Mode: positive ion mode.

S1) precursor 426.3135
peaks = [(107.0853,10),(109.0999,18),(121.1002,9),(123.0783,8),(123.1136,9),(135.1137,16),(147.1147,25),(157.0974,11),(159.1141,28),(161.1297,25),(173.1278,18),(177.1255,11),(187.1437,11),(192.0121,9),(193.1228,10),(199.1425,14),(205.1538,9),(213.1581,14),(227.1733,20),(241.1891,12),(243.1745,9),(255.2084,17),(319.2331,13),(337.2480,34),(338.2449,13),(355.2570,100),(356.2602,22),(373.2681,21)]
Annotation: Low-mass fragments fit 107.0853 C8H11+. Eluted at 4.8 min.

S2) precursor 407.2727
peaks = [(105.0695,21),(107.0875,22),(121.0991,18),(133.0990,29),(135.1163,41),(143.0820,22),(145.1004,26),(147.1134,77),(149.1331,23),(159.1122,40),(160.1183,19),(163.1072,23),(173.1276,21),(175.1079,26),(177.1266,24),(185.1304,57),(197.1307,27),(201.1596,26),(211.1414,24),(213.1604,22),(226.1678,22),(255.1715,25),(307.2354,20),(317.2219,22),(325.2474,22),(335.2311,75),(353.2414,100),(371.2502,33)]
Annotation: Losses from the precursor: 2 H2O to 371.2502, 3 H2O to 353.2414. Low-mass fragments fit 163.1072 C6H15N2O3+, 149.1331 C11H17+, 135.1163 C10H15+, 105.0695 C8H9+. Eluted at 5.0 min.

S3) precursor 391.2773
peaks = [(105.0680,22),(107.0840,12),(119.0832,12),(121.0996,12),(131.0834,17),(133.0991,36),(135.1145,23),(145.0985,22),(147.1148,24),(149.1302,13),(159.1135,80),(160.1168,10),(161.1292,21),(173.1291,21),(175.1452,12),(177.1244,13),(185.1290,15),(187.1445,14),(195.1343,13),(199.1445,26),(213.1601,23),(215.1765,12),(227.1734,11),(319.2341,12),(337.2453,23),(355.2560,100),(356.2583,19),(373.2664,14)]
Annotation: Losses from the precursor: H2O to 373.2664, 2 H2O to 355.2560, 3 H2O to 337.2453. Eluted at 5.0 min.

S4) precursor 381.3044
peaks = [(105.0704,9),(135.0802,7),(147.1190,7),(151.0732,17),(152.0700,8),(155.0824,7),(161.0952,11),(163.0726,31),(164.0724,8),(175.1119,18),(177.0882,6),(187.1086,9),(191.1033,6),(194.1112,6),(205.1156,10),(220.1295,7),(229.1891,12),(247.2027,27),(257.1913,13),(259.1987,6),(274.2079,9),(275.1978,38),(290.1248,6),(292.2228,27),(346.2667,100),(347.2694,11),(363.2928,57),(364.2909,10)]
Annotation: Losses from the precursor: H2O to 363.2928, H2O + NH3 to 346.2667. Low-mass fragments fit 105.0704 C8H9+. Eluted at 5.1 min.

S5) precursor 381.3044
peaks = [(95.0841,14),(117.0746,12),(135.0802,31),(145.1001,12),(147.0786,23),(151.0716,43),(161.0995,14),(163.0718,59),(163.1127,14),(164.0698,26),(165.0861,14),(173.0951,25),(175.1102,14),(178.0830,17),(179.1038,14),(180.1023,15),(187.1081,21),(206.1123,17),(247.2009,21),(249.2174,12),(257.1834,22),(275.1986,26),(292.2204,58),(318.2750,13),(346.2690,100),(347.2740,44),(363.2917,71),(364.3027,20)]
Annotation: Losses from the precursor: H2O + NH3 to 346.2690. Low-mass fragments fit 163.1127 C11H15O+. Eluted at 5.1 min.

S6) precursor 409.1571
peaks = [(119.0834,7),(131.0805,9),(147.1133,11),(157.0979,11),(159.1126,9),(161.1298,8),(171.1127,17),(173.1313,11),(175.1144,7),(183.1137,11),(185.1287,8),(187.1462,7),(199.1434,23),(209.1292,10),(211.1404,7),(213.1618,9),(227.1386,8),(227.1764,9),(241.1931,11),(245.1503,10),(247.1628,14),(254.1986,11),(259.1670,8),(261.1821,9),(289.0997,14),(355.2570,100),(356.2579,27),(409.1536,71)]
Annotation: Low-mass fragments fit 131.0805 C5H11N2O2+. Eluted at 5.2 min.

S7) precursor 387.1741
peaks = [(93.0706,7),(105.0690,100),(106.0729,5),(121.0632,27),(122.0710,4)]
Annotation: Ion formula probably C20H28NaO6+. A better scan would help confirm this. Confidence 0.73. Eluted at 5.2 min.
Annotated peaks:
- m/z 93.0706 C7H9+
- m/z 105.0690 C8H9+
- m/z 121.0632 C6H10NaO+

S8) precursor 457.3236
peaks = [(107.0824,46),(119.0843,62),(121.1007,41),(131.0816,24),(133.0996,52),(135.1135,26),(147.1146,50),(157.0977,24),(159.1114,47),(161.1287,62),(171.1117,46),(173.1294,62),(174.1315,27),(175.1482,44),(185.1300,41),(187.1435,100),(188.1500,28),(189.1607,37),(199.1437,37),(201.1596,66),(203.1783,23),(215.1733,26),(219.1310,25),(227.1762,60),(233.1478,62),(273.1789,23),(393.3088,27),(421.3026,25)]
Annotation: Losses from the precursor: 2 H2O to 421.3026, CH2O2 + H2O to 393.3088. Low-mass fragments fit 121.1007 C9H13+. Eluted at 5.3 min.

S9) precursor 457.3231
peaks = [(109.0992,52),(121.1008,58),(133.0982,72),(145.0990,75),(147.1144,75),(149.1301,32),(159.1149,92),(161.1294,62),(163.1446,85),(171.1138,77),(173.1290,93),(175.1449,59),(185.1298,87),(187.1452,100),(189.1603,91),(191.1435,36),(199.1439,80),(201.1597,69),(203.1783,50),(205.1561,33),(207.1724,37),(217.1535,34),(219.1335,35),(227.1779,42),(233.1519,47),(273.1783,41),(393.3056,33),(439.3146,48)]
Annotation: Losses from the precursor: H2O to 439.3146, CH2O2 + H2O to 393.3056. Low-mass fragments fit 121.1008 C9H13+. Eluted at 5.3 min.

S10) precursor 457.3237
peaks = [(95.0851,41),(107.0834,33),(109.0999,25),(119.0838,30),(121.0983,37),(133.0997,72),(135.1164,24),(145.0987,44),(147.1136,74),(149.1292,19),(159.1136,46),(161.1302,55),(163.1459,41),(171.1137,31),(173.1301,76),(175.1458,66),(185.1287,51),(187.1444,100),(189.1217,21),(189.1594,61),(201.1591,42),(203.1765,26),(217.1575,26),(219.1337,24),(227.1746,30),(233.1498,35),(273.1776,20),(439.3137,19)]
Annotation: Losses from the precursor: H2O to 439.3137. Low-mass fragments fit 135.1164 C10H15+, 95.0851 C7H11+. Eluted at 5.4 min.

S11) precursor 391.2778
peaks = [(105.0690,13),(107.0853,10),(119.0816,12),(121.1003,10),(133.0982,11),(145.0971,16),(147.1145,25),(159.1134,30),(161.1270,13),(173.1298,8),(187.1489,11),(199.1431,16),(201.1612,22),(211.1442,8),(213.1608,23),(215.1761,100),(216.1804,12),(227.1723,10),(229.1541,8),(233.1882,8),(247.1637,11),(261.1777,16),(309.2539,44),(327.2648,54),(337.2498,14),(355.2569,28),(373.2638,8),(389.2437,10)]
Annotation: Losses from the precursor: 2 H2O to 355.2569. Low-mass fragments fit 107.0853 C8H11+. Tentative formulas, best first: C19H39N2O6+ 0.22. Eluted at 5.4 min.

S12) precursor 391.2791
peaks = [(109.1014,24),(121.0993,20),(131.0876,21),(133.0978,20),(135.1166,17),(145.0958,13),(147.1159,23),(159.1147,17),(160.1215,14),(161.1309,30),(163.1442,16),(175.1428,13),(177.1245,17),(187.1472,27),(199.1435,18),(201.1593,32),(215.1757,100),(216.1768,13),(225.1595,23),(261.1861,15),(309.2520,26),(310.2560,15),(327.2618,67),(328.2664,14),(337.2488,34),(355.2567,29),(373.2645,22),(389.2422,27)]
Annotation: Losses from the precursor: 2 H2O to 355.2567, 3 H2O to 337.2488, CH2O2 + H2O to 327.2618. Tentative formulas, best first: C19H39N2O6+ 0.56. Top candidate: [M+H]+ of C19H38N2O6. If C19H39N2O6+: fragment formulas: 355.2567 C19H35N2O4+, 337.2488 C19H33N2O3+, 327.2618 C18H35N2O3+, 309.2520 C18H33N2O2+, 261.1861 C17H25O2+, 215.1757 C11H23N2O2+, 201.1593 C10H21N2O2+, 199.1435 C10H19N2O2+, 187.1472 C14H19+, 177.1245 C7H17N2O3+, 175.1428 C8H19N2O2+, 163.1442 C7H19N2O2+, 147.1159 C11H15+, 145.0958 C6H13N2O2+, 135.1166 C10H15+, 133.0978 C5H13N2O2+, 109.1014 C8H13+. Eluted at 5.4 min.

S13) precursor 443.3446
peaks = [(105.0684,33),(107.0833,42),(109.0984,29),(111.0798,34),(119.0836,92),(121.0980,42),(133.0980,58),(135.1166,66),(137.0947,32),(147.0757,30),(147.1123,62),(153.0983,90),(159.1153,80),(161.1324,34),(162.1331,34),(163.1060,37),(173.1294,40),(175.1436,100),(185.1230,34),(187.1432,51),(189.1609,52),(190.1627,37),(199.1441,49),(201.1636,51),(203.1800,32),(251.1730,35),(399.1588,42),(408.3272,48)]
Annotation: Low-mass fragments fit 161.1324 C12H17+, 147.1123 C6H15N2O2+, 147.0757 C5H11N2O3+, 135.1166 C10H15+. Eluted at 5.6 min.

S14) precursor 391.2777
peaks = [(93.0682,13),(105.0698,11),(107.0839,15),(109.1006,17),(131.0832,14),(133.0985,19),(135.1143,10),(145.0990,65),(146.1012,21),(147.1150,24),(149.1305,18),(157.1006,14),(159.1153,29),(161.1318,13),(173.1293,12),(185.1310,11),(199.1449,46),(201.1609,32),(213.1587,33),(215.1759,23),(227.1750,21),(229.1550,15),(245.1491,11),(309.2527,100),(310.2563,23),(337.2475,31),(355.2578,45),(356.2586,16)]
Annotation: Losses from the precursor: 2 H2O to 355.2578, 3 H2O to 337.2475. Low-mass fragments fit 105.0698 C8H9+. Eluted at 5.7 min.

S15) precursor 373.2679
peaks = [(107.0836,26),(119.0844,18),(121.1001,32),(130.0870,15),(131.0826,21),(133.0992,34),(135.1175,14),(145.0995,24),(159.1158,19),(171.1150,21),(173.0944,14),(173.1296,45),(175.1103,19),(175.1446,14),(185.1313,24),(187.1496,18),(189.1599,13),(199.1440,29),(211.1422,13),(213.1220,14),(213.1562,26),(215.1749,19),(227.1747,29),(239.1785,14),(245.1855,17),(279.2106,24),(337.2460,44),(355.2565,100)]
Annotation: Losses from the precursor: H2O to 355.2565, 2 H2O to 337.2460. Tentative formulas, best first: C19H37N2O5+ 0.81. Top candidate: [M+H]+ of C19H36N2O5. If C19H37N2O5+: fragment formulas: 355.2565 C19H35N2O4+, 337.2460 C19H33N2O3+, 245.1855 C12H25N2O3+, 239.1785 C18H23+, 227.1747 C12H23N2O2+, 215.1749 C11H23N2O2+, 213.1220 C10H17N2O3+, 199.1440 C10H19N2O2+, 189.1599 C9H21N2O2+, 185.1313 C14H17+, 175.1446 C8H19N2O2+, 175.1103 C12H15O+, 173.1296 C8H17N2O2+, 159.1158 C12H15+, 135.1175 C10H15+, 131.0826 C5H11N2O2+, 130.0870 C6H12NO2+, 121.1001 C9H13+, 119.0844 C9H11+. Eluted at 5.8 min.

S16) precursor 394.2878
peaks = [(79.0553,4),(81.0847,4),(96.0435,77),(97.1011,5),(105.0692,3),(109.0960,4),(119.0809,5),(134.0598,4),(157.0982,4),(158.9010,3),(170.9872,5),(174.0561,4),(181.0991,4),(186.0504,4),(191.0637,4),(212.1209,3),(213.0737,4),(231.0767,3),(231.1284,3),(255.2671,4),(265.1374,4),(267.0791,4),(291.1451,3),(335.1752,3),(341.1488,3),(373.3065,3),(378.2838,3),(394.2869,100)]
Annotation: Low-mass fragments fit 119.0809 C4H11N2O2+, 97.1011 C7H13+. Eluted at 5.9 min.

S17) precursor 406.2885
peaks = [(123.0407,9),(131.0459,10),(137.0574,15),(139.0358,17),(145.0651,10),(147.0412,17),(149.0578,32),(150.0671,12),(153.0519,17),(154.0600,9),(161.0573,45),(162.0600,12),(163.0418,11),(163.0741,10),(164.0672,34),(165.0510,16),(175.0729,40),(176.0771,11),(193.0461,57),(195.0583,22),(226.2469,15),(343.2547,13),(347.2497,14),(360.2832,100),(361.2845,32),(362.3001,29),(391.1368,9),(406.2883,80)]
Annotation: Losses from the precursor: CO2 to 362.3001, CH2O2 to 360.2832. Eluted at 6.1 min.

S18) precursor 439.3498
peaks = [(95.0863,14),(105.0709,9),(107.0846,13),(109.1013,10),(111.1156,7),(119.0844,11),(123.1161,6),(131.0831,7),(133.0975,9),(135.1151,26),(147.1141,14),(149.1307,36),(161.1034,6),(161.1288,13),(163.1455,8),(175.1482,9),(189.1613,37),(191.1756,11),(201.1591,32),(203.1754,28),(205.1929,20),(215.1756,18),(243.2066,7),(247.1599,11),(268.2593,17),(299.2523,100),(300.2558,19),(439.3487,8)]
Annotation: Low-mass fragments fit 111.1156 C8H15+, 109.1013 C8H13+, 105.0709 C8H9+, 95.0863 C7H11+. Eluted at 6.1 min.

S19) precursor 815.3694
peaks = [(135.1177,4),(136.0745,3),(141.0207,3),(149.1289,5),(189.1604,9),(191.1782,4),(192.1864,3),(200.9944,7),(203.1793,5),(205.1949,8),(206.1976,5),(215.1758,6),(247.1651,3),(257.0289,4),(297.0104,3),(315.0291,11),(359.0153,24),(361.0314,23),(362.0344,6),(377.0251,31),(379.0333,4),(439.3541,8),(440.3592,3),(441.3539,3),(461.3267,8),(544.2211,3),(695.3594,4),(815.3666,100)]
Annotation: Low-mass fragments fit 135.1177 C10H15+. Eluted at 6.1 min.

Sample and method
Organism or sample type: Mus musculus
Acquired on: impact
Method: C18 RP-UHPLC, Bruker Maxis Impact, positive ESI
Extract: methanol-water (1:1)
Material: caecum tissue
Health: healthy
Study: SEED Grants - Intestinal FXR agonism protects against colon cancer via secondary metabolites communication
